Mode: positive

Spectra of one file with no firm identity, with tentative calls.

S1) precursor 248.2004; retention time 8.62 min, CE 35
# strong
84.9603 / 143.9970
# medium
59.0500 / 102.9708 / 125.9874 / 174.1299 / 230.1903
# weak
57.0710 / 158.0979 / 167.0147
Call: Likely formula C16H25NO ([M+H]+, ion C16H26NO+). Much of the strong signal is not assigned to this ion.

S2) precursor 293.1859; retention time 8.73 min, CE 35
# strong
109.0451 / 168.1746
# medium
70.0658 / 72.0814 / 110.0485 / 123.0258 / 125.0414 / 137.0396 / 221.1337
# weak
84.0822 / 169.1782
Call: Tentative composition C16H25N2O3+.

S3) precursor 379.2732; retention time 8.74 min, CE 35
# strong
105.0704 [C8H9+] / 188.1435 [C13H18N+] / 379.2745 [C25H35N2O+ precursor]
# medium
189.1469
# weak
134.0967 [C9H12N+]
Call: Likely formula C25H34N2O ([M+H]+, ion C25H35N2O+). Estimated probability 0.76.
Ranked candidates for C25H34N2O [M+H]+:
0.12 N-phenyl-N-[1-(2-phenylethyl)piperidin-4-yl]hexanamide, CCCCCC(=O)N(c1ccccc1)C1CCN(CCc2ccccc2)CC1
0.05 CCC(=O)N(c1c(C)cccc1CC)C1CCN(CCc2ccccc2)CC1
0.83 none of these

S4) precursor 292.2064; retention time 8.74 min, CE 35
# strong
109.0452 [C7H6F+ fluorobenzyl] / 168.1747 [C11H22N+ from *C(CCCCCC)N1CCCC1] / 292.2069 [C18H27FNO+ precursor]
# medium
70.0660 [C4H8N+ pyrrolinium (proline/pyrrolidine immonium)] / 72.0816 [C4H10N+ from *N1CCCC1] / 110.0487 / 123.0244 [C7H4FO+ from *C(=O)c1ccc(F)cc1] / 125.0400 [C7H6FO+ from *C(=O)c1ccc(F)cc1] / 137.0397 [C8H6FO+]
# weak
84.0817 [C5H10N+] / 169.1780 / 207.1056 / 221.1337 [C14H18FO+ from *C(CCCCCC)C(=O)c1ccc(F)cc1]
Call: [M+H]+ of C18H26FNO, probably 1-(4-fluorophenyl)-2-pyrrolidin-1-yloctan-1-one, CCCCCCC(C(=O)c1ccc(F)cc1)N1CCCC1. Class: Organooxygen compounds. Estimated probability 0.74.
Ranked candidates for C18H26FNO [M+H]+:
0.74 1-(4-fluorophenyl)-2-pyrrolidin-1-yloctan-1-one, CCCCCCC(C(=O)c1ccc(F)cc1)N1CCCC1
0.26 none of these

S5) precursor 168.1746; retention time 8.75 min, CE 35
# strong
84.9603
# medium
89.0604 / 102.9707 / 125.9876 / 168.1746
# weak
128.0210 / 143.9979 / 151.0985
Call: Tentative composition C11H22N+. Much of the strong signal is not assigned to this ion.

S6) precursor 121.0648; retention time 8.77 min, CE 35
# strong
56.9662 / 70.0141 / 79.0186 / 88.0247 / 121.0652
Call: Ion formula C8H9O+; adduct and structure open. Much of the strong signal is not assigned to this ion.

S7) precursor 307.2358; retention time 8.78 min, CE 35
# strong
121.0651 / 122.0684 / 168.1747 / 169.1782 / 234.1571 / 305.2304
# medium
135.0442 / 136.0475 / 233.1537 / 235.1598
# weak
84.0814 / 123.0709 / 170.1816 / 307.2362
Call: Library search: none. Formula: undetermined. By mass alone: 168.1747 C11H22N+.

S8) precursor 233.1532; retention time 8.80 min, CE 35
# strong
101.0602 [C5H9O2+] / 121.0652 [C8H9O+] / 155.0725 / 170.9581 / 217.1075
# medium
152.9491 / 173.0824
Call: Tentative composition C15H21O2+. Estimated probability 0.84.
